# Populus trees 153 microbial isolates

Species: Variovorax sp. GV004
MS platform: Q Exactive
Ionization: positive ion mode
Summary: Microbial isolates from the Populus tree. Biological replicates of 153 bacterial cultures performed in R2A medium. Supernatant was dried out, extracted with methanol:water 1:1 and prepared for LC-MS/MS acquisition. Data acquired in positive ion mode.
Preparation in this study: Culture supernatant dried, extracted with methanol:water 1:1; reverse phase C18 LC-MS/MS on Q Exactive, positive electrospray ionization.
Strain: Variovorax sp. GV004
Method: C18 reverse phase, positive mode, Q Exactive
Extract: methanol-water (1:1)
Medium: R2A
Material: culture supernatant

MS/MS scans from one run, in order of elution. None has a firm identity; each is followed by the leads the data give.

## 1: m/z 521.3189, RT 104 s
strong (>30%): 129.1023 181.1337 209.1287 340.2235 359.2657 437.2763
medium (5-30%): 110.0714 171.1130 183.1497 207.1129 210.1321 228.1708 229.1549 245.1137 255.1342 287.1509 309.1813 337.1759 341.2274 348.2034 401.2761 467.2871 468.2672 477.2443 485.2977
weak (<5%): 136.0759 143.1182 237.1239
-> Best ion formula, uncertain: C23H45N4O9+.
Peaks: m/z 110.0714 C5H8N3+; m/z 136.0759 C8H10NO+; m/z 143.1182 C7H15N2O+; m/z 171.1130 C8H15N2O2+; m/z 181.1337 C10H17N2O+; m/z 183.1497 C10H19N2O+; m/z 207.1129 C11H15N2O2+; m/z 209.1287 C11H17N2O2+; m/z 228.1708 C11H22N3O2+; m/z 229.1549 C11H21N2O3+; m/z 237.1239 C12H17N2O3+; m/z 245.1137 C10H17N2O5+; m/z 255.1342 C12H19N2O4+; m/z 340.2235 C17H30N3O4+ loss of C6H15NO5; m/z 348.2034 C16H30NO7+ loss of C7H15N3O2; m/z 359.2657 C17H35N4O4+ loss of C6H10O5; m/z 401.2761 C19H37N4O5+ loss of C4H8O4; m/z 467.2871 C23H39N4O6+ loss of 3 H2O; m/z 485.2977 C23H41N4O7+ loss of 2 H2O

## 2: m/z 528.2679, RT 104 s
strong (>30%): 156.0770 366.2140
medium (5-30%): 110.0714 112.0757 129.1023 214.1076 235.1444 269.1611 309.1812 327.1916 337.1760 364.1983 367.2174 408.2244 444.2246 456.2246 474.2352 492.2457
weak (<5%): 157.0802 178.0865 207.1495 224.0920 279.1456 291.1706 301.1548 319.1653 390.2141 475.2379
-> C23H38N5O9+; most likely C23H37N5O9 as [M+H]+. No structure assigned.
Peaks: m/z 110.0714 C5H8N3+; m/z 112.0757 C6H10NO+; m/z 156.0770 C6H10N3O2+; m/z 207.1495 C12H19N2O+; m/z 214.1076 C10H16NO4+; m/z 224.0920 C11H14NO4+; m/z 235.1444 C13H19N2O2+; m/z 269.1611 C12H21N4O3+; m/z 291.1706 C16H23N2O3+; m/z 309.1812 C16H25N2O4+; m/z 319.1653 C17H23N2O4+; m/z 327.1916 C16H27N2O5+; m/z 337.1760 C17H25N2O5+ loss of C6H13N3O4; m/z 366.2140 C17H28N5O4+ loss of C6H10O5; m/z 474.2352 C23H32N5O6+ loss of 3 H2O; m/z 492.2457 C23H34N5O7+ loss of 2 H2O

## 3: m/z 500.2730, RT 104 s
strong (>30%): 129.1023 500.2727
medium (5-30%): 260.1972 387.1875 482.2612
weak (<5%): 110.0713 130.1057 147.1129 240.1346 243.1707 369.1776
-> Best ion formula, uncertain: C22H38N5O8+.
Peaks: m/z 147.1129 C6H15N2O2+; m/z 240.1346 C11H18N3O3+; m/z 260.1972 C12H26N3O3+; m/z 387.1875 C16H27N4O7+ loss of C6H11NO; m/z 482.2612 C22H36N5O7+ loss of H2O; m/z 500.2727 C22H38N5O8+ precursor

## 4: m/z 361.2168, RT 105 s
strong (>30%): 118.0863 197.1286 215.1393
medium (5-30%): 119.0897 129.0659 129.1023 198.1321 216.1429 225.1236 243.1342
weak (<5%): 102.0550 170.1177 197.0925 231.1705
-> Best ion formula, uncertain: C16H30N3O6+. The selected precursor is its M+1 isotope peak.

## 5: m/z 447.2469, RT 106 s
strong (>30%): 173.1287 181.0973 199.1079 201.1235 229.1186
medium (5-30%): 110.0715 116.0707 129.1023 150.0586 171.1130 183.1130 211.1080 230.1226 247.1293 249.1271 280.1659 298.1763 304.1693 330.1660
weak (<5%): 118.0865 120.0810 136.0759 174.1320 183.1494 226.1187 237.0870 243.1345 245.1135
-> Fragments with one fitting formula: 173.1287 C8H17N2O2+, 171.1130 C8H15N2O2+, 116.0707 C5H10NO2+, 110.0715 C5H8N3+.

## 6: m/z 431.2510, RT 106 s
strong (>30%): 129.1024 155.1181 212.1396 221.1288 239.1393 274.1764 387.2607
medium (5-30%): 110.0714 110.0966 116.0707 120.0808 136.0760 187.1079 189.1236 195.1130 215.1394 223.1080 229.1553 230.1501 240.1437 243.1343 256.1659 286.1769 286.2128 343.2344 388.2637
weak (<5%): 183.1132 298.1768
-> C19H35N4O7+; most likely C19H34N4O7 as [M+H]+. No structure assigned. This scan alone may not settle the call.
Peaks: m/z 110.0714 C5H8N3+; m/z 110.0966 C7H12N+; m/z 116.0707 C5H10NO2+; m/z 136.0760 C8H10NO+; m/z 155.1181 C8H15N2O+; m/z 183.1132 C9H15N2O2+; m/z 187.1079 C8H15N2O3+; m/z 189.1236 C8H17N2O3+; m/z 195.1130 C10H15N2O2+; m/z 212.1396 C10H18N3O2+; m/z 215.1394 C10H19N2O3+; m/z 221.1288 C12H17N2O2+; m/z 223.1080 C11H15N2O3+; m/z 229.1553 C11H21N2O3+; m/z 230.1501 C10H20N3O3+; m/z 239.1393 C12H19N2O3+ loss of C7H16N2O4; m/z 243.1343 C11H19N2O4+ loss of C8H16N2O3; m/z 256.1659 C12H22N3O3+ loss of C7H13NO4; m/z 274.1764 C12H24N3O4+ loss of C7H11NO3; m/z 286.1769 C13H24N3O4+ loss of C6H11NO3; m/z 286.2128 C14H28N3O3+ loss of C5H7NO4; m/z 298.1768 C14H24N3O4+ loss of C5H11NO3; m/z 343.2344 C16H31N4O4+ loss of C3H4O3; m/z 387.2607 C18H35N4O5+ loss of CO2

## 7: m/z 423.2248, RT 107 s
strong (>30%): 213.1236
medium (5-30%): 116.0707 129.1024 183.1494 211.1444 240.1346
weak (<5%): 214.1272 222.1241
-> [M+H]+ of C20H30N4O6; a weak lead is Glu-Lys-Phe, NCCCCC(NC(=O)C(N)CCC(=O)O)C(=O)NC(Cc1ccccc1)C(=O)O or something close to it.
Ranked candidates for C20H30N4O6 [M+H]+: Glu-Lys-Phe, NCCCCC(NC(=O)C(N)CCC(=O)O)C(=O)NC(Cc1ccccc1)C(=O)O (22%); something else (78%)
Peaks: m/z 116.0707 C5H10NO2+; m/z 183.1494 C10H19N2O+; m/z 211.1444 C11H19N2O2+; m/z 213.1236 C10H17N2O3+; m/z 240.1346 C11H18N3O3+ loss of C9H13NO3

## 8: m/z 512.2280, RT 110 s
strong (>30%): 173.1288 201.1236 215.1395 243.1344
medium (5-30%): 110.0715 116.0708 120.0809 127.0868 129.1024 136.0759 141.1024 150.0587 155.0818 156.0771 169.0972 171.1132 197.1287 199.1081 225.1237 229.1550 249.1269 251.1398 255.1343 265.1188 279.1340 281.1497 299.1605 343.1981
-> C20H38N3O10S+; most likely C20H37N3O10S as [M+H]+. No structure assigned.
Peaks: m/z 110.0715 C5H8N3+; m/z 116.0708 C5H10NO2+; m/z 127.0868 C6H11N2O+; m/z 136.0759 C8H10NO+; m/z 141.1024 C7H13N2O+; m/z 150.0587 C5H12NO2S+; m/z 155.0818 C7H11N2O2+; m/z 156.0771 C6H10N3O2+; m/z 169.0972 C8H13N2O2+; m/z 171.1132 C8H15N2O2+; m/z 173.1288 C8H17N2O2+; m/z 197.1287 C10H17N2O2+; m/z 199.1081 C9H15N2O3+; m/z 201.1236 C9H17N2O3+; m/z 215.1395 C10H19N2O3+; m/z 225.1237 C11H17N2O3+; m/z 229.1550 C11H21N2O3+; m/z 243.1344 C11H19N2O4+; m/z 251.1398 C13H19N2O3+; m/z 255.1343 C12H19N2O4+; m/z 265.1188 C13H17N2O4+; m/z 279.1340 C14H19N2O4+; m/z 281.1497 C14H21N2O4+; m/z 299.1605 C14H23N2O5+; m/z 343.1981 C17H29NO6+•
